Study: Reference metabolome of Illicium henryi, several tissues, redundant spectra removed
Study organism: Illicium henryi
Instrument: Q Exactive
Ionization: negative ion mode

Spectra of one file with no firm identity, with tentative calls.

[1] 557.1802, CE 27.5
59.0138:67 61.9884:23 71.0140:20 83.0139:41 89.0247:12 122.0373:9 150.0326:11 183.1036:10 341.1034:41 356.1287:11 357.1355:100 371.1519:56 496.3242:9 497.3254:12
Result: Best ion formula, uncertain: C26H34ClO11-. Estimated probability 0.83.
Annotated peaks: m/z 59.0138 C2H3O2- | m/z 71.0140 C3H3O2- | m/z 83.0139 C4H3O2- | m/z 89.0247 C3H5O3- | m/z 150.0326 C8H6O3-• | m/z 183.1036 C10H15O3- | m/z 357.1355 C20H21O6- | m/z 371.1519 C21H23O6-

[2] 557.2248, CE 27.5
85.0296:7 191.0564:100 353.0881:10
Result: Best ion formula, uncertain: C26H37O13-. Estimated probability 0.57.
Annotated peaks: m/z 85.0296 C4H5O2- | m/z 191.0564 C7H11O6- | m/z 353.0881 C16H17O9-

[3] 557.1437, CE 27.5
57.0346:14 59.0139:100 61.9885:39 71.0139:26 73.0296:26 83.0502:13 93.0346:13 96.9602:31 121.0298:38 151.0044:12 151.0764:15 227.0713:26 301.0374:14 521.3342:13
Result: Best ion formula, uncertain: C25H30ClO12-. Estimated probability 0.80.
Annotated peaks: m/z 57.0346 C3H5O- | m/z 59.0139 C2H3O2- | m/z 71.0139 C3H3O2- | m/z 73.0296 C3H5O2- | m/z 83.0502 C5H7O- | m/z 93.0346 C6H5O- | m/z 121.0298 C7H5O2- | m/z 151.0764 C9H11O2- | m/z 227.0713 C14H11O3-

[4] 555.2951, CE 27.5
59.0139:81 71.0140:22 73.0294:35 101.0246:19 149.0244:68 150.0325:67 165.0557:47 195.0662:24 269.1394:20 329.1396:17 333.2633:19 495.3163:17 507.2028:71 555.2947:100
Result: Small ions: 101.0246 C4H5O3-, 73.0294 C3H5O2-, 71.0140 C3H3O2-, 59.0139 C2H3O2-. No formula scored well. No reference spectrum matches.

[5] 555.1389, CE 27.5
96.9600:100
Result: Ranked ion formulas (unconfirmed): C21H31O15S- (100% of fragment height). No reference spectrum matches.

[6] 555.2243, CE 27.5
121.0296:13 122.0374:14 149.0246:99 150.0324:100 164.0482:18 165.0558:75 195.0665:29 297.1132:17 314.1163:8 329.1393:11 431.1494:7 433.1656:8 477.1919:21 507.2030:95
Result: [M-H]- of C30H36O10; a weak lead is COc1cc(C(O)C(CO)Oc2ccc(C3Oc4c(OC)cc(CCCO)cc4C3CO)cc2OC)ccc1O or something close to it. Estimated probability 0.52.
Chance of each structure for C30H36O10 [M-H]-: COc1cc(C(O)C(CO)Oc2ccc(C3Oc4c(OC)cc(CCCO)cc4C3CO)cc2OC)ccc1O 33% | COc1cc(CC2COC(c3ccc(OC(CO)C(O)c4ccc(O)c(OC)c4)c(OC)c3)C2CO)ccc1O 9% | COc1cc(C(O)C(CO)Oc2ccc(C3c4cc(O)c(OC)cc4CC(CO)C3CO)cc2OC)ccc1O 4% | not listed 54%
Annotated peaks: m/z 121.0296 C7H5O2- | m/z 122.0374 C7H6O2-• | m/z 149.0246 C8H5O3- | m/z 150.0324 C8H6O3-• | m/z 164.0482 C9H8O3-• | m/z 165.0558 C9H9O3- | m/z 195.0665 C10H11O4- | m/z 297.1132 C18H17O4- | m/z 329.1393 C19H21O5- | m/z 433.1656 C26H25O6- | m/z 477.1919 C28H29O7- (loss of C2H6O3) | m/z 507.2030 C29H31O8- (loss of CH4O2)

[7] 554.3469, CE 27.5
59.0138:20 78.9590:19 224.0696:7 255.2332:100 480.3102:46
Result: Likely the lipid LPC 16:0 (C24H50NO7P, [M+CH3COO]-). Estimated probability 0.76.
Annotated peaks: m/z 59.0138 C2H3O2- | m/z 78.9590 O3P- | m/z 224.0696 C7H15NO5P- | m/z 255.2332 C16H31O2- | m/z 480.3102 C23H47NO7P- (loss of C3H6O2)

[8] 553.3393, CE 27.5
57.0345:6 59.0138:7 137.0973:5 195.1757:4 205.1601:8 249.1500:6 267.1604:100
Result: Ranked ion formulas (unconfirmed): C30H49O9- (94% of fragment height); C31H45N4O5- (94% of fragment height). Under C30H49O9-: main product ions: 267.1604 C15H23O4-, 249.1500 C15H21O3-, 205.1601 C14H21O-, 195.1757 C13H23O-, 137.0973 C9H13O-, 59.0138 C2H3O2-, 57.0345 C3H5O-. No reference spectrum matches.

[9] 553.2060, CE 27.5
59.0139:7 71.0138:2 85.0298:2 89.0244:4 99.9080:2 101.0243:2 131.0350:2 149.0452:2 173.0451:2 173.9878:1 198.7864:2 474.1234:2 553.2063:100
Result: Small ions: 131.0350 C5H7O4-, 101.0243 C4H5O3-, 89.0244 C3H5O3-, 85.0298 C4H5O2-, 71.0138 C3H3O2-, 59.0139 C2H3O2-. No formula scored well. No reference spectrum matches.

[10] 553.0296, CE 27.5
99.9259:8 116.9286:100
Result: Likely inorganic or metal-containing ion. Estimated probability 0.65.

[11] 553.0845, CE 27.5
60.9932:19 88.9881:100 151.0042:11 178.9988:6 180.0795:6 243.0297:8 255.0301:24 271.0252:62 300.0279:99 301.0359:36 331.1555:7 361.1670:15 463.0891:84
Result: C23H21O16-; most likely C23H22O16 as [M-H]-. No structure assigned. Estimated probability 0.72.
Annotated peaks: m/z 60.9932 CHO3- | m/z 88.9881 C2HO4- | m/z 243.0297 C13H7O5- | m/z 300.0279 C15H8O7-• | m/z 301.0359 C15H9O7- | m/z 463.0891 C21H19O12- (loss of C2H2O4)

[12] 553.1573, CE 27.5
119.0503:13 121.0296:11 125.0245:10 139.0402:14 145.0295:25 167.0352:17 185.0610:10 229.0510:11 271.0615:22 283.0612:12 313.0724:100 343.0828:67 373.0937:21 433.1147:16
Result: [M-H]- of C25H30O14; a weak lead is O=C(c1ccccc1)c1c(O)c(C2OC(CO)C(O)C(O)C2O)c(O)c(C2OC(CO)C(O)C(O)C2O)c1O or something close to it. Estimated probability 0.51.
Chance of each structure for C25H30O14 [M-H]-: O=C(c1ccccc1)c1c(O)c(C2OC(CO)C(O)C(O)C2O)c(O)c(C2OC(CO)C(O)C(O)C2O)c1O 26% | not listed 74%
Annotated peaks: m/z 119.0503 C8H7O- | m/z 121.0296 C7H5O2- | m/z 125.0245 C6H5O3- | m/z 139.0402 C7H7O3- | m/z 145.0295 C9H5O2- | m/z 167.0352 C8H7O4- | m/z 185.0610 C12H9O2- | m/z 229.0510 C13H9O4- | m/z 271.0615 C15H11O5- | m/z 283.0612 C16H11O5- | m/z 313.0724 C17H13O6- | m/z 343.0828 C18H15O7- | m/z 373.0937 C19H17O8- | m/z 433.1147 C21H21O10-

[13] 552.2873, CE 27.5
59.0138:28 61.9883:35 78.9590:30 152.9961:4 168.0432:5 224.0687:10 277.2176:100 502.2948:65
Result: Best ion formula, uncertain: C26H48ClNO7P-. Likely class: Glycerophospholipids. Estimated probability 0.81.
Annotated peaks: m/z 59.0138 C2H3O2- | m/z 224.0687 C7H15NO5P- | m/z 277.2176 C18H29O2-

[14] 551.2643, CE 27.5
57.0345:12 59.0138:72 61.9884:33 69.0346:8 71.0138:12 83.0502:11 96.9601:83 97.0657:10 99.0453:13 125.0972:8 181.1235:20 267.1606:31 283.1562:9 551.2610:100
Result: Small ions: 125.0972 C8H13O-, 99.0453 C5H7O2-, 97.0657 C6H9O-, 83.0502 C5H7O-, 71.0138 C3H3O2-, 69.0346 C4H5O-, 59.0138 C2H3O2-, 57.0345 C3H5O-. Ranked ion formulas (unconfirmed): C24H43N2O10S- (90% of fragment height). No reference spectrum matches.

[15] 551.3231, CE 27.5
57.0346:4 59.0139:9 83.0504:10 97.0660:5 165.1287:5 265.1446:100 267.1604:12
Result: Ranked ion formulas (unconfirmed): C30H47O9- (93% of fragment height); C31H43N4O5- (97% of fragment height). Top candidate: [M-H]- of C30H48O9. Under C30H47O9-: main product ions: 267.1604 C15H23O4-, 265.1446 C15H21O4-, 165.1287 C11H17O-, 97.0660 C6H9O-, 83.0504 C5H7O-, 59.0139 C2H3O2-, 57.0346 C3H5O-. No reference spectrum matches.
